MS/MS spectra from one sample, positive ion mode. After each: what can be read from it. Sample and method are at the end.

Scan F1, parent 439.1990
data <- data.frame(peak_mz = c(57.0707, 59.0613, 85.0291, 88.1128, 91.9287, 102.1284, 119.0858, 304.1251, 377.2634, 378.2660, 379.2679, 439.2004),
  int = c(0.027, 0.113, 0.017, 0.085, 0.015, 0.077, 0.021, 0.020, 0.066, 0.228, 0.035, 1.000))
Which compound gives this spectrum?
Low-mass fragments fit 102.1284 C6H16N+, 88.1128 C5H14N+, 85.0291 C4H5O2+, 59.0613 C2H7N2+, 57.0707 C4H9+. Retention time: 2.1 min.

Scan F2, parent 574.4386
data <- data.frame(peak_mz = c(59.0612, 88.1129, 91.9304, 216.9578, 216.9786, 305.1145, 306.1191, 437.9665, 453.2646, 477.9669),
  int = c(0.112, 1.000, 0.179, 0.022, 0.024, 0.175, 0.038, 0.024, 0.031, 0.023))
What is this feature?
Low-mass fragments fit 88.1129 C5H14N+, 59.0612 C2H7N2+. Retention time: 8.0 min.

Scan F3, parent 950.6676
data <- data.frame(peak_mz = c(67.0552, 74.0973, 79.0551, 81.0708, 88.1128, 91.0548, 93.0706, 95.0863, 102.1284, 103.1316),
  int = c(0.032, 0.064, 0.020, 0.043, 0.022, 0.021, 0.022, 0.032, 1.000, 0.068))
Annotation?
Low-mass fragments fit 102.1284 C6H16N+, 74.0973 C4H12N+. Retention time: 15.6 min.

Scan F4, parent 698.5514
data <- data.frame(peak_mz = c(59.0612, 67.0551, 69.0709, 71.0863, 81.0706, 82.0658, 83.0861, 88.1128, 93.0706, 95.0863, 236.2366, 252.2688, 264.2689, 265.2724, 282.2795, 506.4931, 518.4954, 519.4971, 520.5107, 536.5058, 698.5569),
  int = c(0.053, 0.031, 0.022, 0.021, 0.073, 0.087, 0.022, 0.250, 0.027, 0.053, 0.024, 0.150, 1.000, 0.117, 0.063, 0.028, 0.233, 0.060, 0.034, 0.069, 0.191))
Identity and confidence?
A weak lead: HexCer 34:2;O2, C40H75NO8, [M+H]+. Confidence 0.68. Retention time: 12.3 min.
Peak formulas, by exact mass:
  81.0706 C6H9+
  82.0658 C5H8N+
  88.1128 C5H14N+
  95.0863 C7H11+
  252.2688 C17H34N+
  264.2689 C18H34N+
  282.2795 C18H36NO+
  518.4954 C34H64NO2+
  536.5058 C34H66NO3+
  698.5569 C40H76NO8+ (precursor)

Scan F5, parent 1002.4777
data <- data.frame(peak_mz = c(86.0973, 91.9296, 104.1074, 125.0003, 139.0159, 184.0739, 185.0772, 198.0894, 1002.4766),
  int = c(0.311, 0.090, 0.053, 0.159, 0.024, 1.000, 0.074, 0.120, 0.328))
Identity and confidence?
Low-mass fragments fit 104.1074 C5H14NO+, 86.0973 C5H12N+. Retention time: 7.3 min.

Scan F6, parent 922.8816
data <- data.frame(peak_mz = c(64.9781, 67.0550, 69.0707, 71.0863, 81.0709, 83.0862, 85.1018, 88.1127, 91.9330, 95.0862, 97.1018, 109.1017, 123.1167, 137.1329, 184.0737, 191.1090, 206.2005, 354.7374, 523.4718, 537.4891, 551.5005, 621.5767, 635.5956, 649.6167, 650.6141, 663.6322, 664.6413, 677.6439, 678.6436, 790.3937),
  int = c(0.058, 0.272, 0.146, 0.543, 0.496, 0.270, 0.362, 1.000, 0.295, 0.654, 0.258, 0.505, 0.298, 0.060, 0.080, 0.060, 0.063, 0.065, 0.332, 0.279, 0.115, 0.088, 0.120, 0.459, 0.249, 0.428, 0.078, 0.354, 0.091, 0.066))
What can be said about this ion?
Tentative composition C58H116NO6+. Class: Glycerolipids. Confidence 0.78. Retention time: 17.7 min.
Peak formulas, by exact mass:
  67.0550 C5H7+
  69.0707 C5H9+
  71.0863 C5H11+
  81.0709 C6H9+
  83.0862 C6H11+
  85.1018 C6H13+
  95.0862 C7H11+
  97.1018 C7H13+
  109.1017 C8H13+
  123.1167 C9H15+
  137.1329 C10H17+
  191.1090 C12H15O2+
  523.4718 C33H63O4+
  537.4891 C34H65O4+
  635.5956 C41H79O4+
  649.6167 C42H81O4+
  650.6141 C41H80NO4+
  663.6322 C43H83O4+
  677.6439 C44H85O4+
  678.6436 C43H84NO4+

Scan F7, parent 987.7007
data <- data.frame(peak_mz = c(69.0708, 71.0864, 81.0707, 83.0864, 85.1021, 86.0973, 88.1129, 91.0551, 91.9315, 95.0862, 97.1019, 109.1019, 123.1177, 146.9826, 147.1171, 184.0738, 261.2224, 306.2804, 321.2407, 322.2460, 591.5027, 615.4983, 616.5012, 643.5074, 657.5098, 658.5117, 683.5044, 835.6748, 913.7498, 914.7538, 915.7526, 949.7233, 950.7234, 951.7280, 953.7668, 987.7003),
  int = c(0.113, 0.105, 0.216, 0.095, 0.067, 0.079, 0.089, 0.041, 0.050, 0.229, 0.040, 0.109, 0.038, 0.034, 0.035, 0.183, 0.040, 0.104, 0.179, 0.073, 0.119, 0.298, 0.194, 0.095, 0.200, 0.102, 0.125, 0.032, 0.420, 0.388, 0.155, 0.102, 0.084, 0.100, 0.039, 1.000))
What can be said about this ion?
Neutral losses: HCl to 951.7280. Low-mass fragments fit 123.1177 C9H15+, 109.1019 C8H13+, 97.1019 C7H13+, 95.0862 C7H11+, 91.0551 C7H7+, 88.1129 C5H14N+, 86.0973 C5H12N+, 85.1021 C6H13+, 83.0864 C6H11+, 81.0707 C6H9+, 71.0864 C5H11+, 69.0708 C5H9+. Retention time: 14.2 min.

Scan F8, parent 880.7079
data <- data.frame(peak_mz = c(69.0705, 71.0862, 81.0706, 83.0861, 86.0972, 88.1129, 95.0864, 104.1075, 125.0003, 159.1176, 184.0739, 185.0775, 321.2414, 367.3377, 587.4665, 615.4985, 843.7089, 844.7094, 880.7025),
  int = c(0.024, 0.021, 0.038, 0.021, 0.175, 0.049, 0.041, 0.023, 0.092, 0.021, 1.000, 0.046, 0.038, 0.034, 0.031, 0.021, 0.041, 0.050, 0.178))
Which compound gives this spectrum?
Likely the lipid PC O-44:4 (C52H98NO7P, [M+H]+). Confidence 0.90. Retention time: 15.1 min.
Peak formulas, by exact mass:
  86.0972 C5H12N+
  88.1129 C5H14N+
  95.0864 C7H11+
  125.0003 C2H6O4P+

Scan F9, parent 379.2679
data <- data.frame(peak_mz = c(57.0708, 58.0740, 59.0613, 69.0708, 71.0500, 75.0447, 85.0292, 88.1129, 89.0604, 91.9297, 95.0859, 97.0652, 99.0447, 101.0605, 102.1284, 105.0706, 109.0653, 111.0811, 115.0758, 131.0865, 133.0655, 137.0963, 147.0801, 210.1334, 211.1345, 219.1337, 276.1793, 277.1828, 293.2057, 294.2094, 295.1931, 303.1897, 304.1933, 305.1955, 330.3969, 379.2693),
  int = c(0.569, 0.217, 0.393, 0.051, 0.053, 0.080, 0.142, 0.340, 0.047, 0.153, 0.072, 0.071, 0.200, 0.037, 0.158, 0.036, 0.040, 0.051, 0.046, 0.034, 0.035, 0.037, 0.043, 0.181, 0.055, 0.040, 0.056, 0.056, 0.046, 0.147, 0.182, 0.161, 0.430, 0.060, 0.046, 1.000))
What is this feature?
Low-mass fragments fit 131.0865 C10H11+, 105.0706 C8H9+, 102.1284 C6H16N+, 95.0859 C7H11+, 89.0604 C4H9O2+, 88.1129 C5H14N+, 85.0292 C4H5O2+, 75.0447 C3H7O2+, 69.0708 C5H9+, 59.0613 C2H7N2+, 57.0708 C4H9+. Retention time: 2.1 min.

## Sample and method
Organism: Homo sapiens
Acquired on: Q-Exactive
Preparation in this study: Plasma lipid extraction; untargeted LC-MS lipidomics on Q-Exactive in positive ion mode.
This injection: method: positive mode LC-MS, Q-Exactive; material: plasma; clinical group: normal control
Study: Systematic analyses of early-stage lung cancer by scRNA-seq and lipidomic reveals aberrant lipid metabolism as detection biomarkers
